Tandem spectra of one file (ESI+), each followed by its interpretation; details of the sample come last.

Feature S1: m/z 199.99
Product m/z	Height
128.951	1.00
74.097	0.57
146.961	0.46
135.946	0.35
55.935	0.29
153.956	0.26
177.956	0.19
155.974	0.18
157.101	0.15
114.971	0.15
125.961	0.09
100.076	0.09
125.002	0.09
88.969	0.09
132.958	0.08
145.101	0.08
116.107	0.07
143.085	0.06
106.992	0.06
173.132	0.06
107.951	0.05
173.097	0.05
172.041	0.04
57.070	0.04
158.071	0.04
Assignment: Probably not a sample metabolite as such: iron adduct ion, FeC4H13O3Cl+. Eluted at 4.3 min.

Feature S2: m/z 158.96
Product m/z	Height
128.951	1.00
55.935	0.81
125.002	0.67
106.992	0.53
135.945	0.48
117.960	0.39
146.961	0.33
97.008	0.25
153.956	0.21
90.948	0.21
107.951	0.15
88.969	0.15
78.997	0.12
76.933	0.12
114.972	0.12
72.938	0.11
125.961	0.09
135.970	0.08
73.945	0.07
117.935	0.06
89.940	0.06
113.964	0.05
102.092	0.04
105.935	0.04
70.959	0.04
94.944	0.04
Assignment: Likely inorganic or metal-containing ion. Eluted at 4.3 min.

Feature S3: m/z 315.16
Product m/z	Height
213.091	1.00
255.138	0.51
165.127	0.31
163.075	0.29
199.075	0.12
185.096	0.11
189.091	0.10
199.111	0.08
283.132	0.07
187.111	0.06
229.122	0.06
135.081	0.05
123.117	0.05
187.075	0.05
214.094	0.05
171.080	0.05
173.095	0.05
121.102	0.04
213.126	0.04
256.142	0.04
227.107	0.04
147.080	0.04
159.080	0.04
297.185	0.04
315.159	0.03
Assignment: By mass alone: 135.081 C9H11O+, 123.117 C9H15+. Eluted at 4.4 min.

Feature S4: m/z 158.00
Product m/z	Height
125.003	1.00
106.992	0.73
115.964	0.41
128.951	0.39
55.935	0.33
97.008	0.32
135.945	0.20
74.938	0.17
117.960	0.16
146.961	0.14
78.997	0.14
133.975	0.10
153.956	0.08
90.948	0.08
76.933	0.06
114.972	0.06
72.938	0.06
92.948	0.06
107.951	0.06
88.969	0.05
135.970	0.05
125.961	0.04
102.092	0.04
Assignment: Likely inorganic or metal-containing ion. Eluted at 4.3 min.

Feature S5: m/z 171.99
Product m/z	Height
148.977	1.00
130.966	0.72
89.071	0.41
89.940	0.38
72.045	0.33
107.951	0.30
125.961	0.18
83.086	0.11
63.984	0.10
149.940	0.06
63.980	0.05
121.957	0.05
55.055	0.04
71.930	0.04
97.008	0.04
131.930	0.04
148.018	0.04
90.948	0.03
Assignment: Likely inorganic or metal-containing ion. Eluted at 4.3 min.

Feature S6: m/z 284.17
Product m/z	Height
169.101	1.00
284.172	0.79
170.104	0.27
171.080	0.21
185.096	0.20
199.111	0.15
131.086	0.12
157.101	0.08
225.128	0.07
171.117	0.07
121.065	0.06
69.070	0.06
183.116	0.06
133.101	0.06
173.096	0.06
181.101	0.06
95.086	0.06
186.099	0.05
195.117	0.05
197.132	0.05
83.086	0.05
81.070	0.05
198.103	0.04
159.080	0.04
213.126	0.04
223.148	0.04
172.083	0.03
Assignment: By mass alone: 95.086 C7H11+, 69.070 C5H9+. Eluted at 4.3 min.

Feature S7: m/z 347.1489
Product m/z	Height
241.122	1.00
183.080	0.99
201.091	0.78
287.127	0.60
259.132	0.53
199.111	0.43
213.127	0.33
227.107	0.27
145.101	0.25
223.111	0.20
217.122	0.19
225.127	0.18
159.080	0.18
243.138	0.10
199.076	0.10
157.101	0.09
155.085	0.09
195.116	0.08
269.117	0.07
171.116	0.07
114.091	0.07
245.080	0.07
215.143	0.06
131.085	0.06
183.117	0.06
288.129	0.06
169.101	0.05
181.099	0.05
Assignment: By mass alone: 171.116 C13H15+, 169.101 C13H13+, 157.101 C12H13+, 155.085 C12H11+, 145.101 C11H13+, 131.085 C10H11+, 114.091 C6H12NO+. Eluted at 4.3 min.

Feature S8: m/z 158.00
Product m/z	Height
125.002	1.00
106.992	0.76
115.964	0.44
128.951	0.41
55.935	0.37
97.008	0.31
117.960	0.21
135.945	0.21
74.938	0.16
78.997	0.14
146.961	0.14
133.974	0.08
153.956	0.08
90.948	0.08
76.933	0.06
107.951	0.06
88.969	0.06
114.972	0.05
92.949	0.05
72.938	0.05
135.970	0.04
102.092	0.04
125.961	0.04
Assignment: Likely inorganic or metal-containing ion. Eluted at 4.4 min.

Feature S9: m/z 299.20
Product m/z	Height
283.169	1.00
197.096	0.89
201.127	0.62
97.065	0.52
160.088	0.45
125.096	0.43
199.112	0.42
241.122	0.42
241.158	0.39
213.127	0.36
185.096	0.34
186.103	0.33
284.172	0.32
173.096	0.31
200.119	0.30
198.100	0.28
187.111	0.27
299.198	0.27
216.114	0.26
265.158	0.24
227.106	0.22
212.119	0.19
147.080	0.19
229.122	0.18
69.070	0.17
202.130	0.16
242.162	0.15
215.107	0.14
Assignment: By mass alone: 125.096 C8H13O+, 97.065 C6H9O+, 69.070 C5H9+. Eluted at 4.3 min.

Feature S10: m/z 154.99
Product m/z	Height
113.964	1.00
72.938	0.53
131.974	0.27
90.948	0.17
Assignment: Likely inorganic or metal-containing ion. Eluted at 4.3 min.

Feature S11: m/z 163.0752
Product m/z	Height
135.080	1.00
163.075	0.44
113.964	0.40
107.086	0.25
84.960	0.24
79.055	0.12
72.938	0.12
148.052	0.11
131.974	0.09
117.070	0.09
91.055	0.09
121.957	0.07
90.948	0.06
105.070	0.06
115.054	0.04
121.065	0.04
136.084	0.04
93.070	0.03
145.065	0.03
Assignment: By mass alone: 135.080 C9H11O+, 117.070 C9H9+, 107.086 C8H11+, 105.070 C8H9+, 91.055 C7H7+, 79.055 C6H7+. Eluted at 4.3 min.

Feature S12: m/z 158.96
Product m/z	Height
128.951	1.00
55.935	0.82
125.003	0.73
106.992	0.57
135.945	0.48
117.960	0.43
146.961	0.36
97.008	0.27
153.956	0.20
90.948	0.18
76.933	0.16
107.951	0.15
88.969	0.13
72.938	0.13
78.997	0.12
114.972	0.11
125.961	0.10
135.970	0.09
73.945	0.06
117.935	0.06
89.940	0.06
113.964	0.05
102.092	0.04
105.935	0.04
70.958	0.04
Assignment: Likely inorganic or metal-containing ion. Eluted at 4.3 min.

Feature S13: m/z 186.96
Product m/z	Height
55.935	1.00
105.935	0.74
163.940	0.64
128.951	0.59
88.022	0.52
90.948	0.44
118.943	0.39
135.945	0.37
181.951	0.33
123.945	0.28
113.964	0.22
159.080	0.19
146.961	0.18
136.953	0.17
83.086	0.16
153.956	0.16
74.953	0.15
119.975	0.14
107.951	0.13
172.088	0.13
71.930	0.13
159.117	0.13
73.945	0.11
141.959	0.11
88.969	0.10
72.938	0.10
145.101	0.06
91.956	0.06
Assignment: Likely inorganic or metal-containing ion. Eluted at 4.3 min.

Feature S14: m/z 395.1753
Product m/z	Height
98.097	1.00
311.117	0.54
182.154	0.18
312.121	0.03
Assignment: By mass alone: 98.097 C6H12N+. Eluted at 4.3 min.

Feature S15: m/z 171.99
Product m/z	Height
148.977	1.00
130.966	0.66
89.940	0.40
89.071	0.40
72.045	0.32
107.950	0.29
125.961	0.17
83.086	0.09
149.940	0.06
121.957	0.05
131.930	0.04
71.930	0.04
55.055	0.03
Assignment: Likely inorganic or metal-containing ion. Eluted at 4.3 min.

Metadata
Source: Euphorbiaceae
Acquired on: Q-Exactive Plus
Preparation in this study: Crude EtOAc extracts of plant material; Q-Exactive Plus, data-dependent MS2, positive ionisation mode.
Setting: New Caledonia
Extract: ethyl acetate
Material: plant crude extract
Method: Q-Exactive Plus, ddMS2, positive mode
Dataset: New Caledonian Euphorbiaceae part1
MassIVE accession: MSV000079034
